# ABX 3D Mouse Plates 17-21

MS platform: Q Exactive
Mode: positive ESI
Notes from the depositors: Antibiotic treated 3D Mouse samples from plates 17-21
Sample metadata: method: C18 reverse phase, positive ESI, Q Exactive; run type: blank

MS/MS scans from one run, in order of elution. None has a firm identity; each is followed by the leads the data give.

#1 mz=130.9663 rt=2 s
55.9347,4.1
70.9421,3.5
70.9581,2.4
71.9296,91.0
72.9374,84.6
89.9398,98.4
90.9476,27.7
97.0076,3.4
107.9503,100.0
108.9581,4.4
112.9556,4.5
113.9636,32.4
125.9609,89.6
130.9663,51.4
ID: Reads as inorganic or metal-containing ion.

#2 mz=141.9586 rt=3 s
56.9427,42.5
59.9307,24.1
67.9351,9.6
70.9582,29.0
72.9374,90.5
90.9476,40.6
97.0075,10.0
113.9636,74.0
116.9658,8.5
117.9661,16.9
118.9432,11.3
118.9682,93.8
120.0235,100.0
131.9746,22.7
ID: Reads as inorganic or metal-containing ion.

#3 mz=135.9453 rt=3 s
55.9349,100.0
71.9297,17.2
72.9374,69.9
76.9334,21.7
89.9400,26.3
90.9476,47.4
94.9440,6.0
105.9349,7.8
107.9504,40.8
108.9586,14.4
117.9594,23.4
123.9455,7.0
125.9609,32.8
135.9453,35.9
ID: Reads as inorganic or metal-containing ion.

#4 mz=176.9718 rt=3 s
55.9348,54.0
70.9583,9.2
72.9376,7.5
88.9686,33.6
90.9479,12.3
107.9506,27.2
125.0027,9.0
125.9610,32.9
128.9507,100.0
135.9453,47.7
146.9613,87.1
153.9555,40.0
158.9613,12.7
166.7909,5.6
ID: Reads as inorganic or metal-containing ion.

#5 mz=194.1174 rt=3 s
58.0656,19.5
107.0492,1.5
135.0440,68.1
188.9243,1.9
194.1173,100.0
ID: Tentatively (4-carboxyphenyl)methyl-trimethylazanium, C[N+](C)(C)Cc1ccc(C(=O)O)cc1 (C11H16NO2, [M]+).
Peaks:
- 58.0656: C3H8N+
- 135.0440: C8H7O2+
- 194.1173: precursor
Chance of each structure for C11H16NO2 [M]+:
- (4-carboxyphenyl)methyl-trimethylazanium, C[N+](C)(C)Cc1ccc(C(=O)O)cc1: 58%
- (3-carboxyphenyl)methyl-trimethylazanium, C[N+](C)(C)Cc1cccc(C(=O)O)c1: 6%
- something else: 36%

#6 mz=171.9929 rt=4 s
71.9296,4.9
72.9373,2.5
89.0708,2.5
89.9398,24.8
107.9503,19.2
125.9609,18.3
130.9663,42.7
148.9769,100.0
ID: Reads as inorganic or metal-containing ion.

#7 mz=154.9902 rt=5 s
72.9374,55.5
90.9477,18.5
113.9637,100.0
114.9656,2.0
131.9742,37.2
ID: Reads as inorganic or metal-containing ion.

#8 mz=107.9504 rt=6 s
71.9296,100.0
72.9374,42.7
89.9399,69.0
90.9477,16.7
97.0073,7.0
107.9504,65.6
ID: Reads as inorganic or metal-containing ion.

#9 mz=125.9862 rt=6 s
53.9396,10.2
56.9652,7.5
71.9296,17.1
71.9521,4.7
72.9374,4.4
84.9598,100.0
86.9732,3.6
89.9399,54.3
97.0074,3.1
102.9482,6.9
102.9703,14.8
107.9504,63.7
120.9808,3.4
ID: Reads as inorganic or metal-containing ion.

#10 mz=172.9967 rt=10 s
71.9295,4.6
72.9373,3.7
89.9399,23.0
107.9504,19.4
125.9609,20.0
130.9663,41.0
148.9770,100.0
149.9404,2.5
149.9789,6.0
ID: Reads as inorganic or metal-containing ion.

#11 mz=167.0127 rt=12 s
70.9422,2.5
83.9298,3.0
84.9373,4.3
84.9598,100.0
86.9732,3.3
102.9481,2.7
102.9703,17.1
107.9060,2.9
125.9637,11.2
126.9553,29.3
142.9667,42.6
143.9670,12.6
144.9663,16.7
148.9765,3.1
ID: Reads as inorganic or metal-containing ion.

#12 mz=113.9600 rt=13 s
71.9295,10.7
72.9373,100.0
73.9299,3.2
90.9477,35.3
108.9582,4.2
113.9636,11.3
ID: Reads as inorganic or metal-containing ion.

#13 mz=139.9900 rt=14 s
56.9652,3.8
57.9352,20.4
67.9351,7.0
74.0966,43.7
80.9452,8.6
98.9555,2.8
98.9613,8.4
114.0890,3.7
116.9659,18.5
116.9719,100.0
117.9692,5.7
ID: Reads as inorganic or metal-containing ion.

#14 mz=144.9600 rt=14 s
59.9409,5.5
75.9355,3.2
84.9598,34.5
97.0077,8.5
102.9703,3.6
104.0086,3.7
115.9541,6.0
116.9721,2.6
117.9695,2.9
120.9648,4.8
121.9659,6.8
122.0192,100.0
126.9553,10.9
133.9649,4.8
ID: Reads as inorganic or metal-containing ion.

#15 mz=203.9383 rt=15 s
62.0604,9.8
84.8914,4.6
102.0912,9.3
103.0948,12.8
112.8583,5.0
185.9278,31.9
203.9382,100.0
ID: Precursor loses H2O to 185.9278. Formula: undetermined. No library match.

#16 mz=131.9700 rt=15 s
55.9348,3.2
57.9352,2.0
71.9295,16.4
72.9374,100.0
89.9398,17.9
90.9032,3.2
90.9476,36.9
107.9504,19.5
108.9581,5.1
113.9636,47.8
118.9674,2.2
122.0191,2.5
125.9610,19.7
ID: Reads as inorganic or metal-containing ion.

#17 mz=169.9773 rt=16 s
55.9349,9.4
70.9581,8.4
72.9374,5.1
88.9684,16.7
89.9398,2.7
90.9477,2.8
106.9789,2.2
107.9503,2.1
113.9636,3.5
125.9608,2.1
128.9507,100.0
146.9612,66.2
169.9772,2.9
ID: Reads as inorganic or metal-containing ion.

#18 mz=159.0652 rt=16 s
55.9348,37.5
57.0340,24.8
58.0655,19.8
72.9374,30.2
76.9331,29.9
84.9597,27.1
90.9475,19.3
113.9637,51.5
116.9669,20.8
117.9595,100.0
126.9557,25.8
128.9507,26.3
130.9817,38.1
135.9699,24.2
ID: Reads as inorganic or metal-containing ion.

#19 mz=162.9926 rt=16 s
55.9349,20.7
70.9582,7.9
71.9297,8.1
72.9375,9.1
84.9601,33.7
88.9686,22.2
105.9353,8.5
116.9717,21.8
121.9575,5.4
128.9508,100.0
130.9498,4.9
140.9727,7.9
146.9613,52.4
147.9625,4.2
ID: Reads as inorganic or metal-containing ion.

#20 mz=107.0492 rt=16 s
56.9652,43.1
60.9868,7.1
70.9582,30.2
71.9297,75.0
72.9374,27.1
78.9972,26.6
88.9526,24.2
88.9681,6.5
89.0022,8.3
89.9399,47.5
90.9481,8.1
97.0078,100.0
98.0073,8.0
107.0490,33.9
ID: Composition C7H7O+; not identified further. A better scan would help confirm this. Some main peaks are unassigned, so the spectrum may be mixed.

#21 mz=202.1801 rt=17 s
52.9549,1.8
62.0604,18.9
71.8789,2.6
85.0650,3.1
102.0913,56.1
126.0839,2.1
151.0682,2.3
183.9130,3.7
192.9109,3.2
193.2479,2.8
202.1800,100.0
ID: Likely 4-Hydroxy-1-(2-hydroxyethyl)-2,2,6,6-tetramethylpiperidine, CC1(C)CC(O)CC(C)(C)N1CCO (C11H23NO2, [M+H]+). Likely class: Piperidines.
Peaks:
- 62.0604: C2H8NO+
- 85.0650: C5H9O+
- 102.0913: C5H12NO+
- 202.1800: precursor
Chance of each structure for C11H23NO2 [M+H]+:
- 4-Hydroxy-1-(2-hydroxyethyl)-2,2,6,6-tetramethylpiperidine, CC1(C)CC(O)CC(C)(C)N1CCO: 77%
- 1-(2-hydroxyethyl)-2,2,5,6-tetramethylpiperidin-4-ol, CC1C(O)CC(C)(C)N(CCO)C1C: 4%
- 1-(2-hydroxyethyl)-2,2,5,5-tetramethylpiperidin-4-ol, CC1(C)CN(CCO)C(C)(C)CC1O: 4%
- something else: 15%

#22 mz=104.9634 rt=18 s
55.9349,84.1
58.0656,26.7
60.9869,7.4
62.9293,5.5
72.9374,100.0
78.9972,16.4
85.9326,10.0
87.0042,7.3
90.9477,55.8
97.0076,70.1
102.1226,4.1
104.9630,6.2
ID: Reads as inorganic or metal-containing ion.

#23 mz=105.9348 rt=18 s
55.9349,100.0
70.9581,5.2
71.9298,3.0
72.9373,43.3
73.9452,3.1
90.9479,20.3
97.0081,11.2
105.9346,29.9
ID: Reads as inorganic or metal-containing ion.

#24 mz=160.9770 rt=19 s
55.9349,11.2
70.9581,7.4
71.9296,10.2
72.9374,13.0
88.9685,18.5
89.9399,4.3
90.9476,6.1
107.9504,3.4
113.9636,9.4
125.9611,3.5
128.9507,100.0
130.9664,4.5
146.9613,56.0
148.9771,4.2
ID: Reads as inorganic or metal-containing ion.

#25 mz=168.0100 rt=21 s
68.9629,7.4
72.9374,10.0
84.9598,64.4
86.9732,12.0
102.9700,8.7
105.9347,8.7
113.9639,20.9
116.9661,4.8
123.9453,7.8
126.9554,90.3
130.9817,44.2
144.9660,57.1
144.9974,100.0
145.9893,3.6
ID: Reads as inorganic or metal-containing ion.

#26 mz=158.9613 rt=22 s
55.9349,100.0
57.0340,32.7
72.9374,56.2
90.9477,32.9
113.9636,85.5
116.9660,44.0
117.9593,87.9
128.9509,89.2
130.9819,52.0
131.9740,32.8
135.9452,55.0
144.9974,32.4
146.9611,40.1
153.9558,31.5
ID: Reads as inorganic or metal-containing ion.

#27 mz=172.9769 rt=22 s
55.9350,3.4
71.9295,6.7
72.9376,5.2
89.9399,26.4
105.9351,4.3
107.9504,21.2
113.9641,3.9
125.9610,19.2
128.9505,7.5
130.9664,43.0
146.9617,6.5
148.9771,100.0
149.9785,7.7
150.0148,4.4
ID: Reads as inorganic or metal-containing ion.

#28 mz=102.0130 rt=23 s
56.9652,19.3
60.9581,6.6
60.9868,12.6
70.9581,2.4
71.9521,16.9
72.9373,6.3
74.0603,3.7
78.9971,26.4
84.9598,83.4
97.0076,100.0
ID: Reads as inorganic or metal-containing ion.

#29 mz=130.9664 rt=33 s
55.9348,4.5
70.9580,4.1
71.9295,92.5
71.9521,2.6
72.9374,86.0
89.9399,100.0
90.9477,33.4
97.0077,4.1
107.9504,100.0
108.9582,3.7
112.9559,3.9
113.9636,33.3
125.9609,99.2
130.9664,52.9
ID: Reads as inorganic or metal-containing ion.
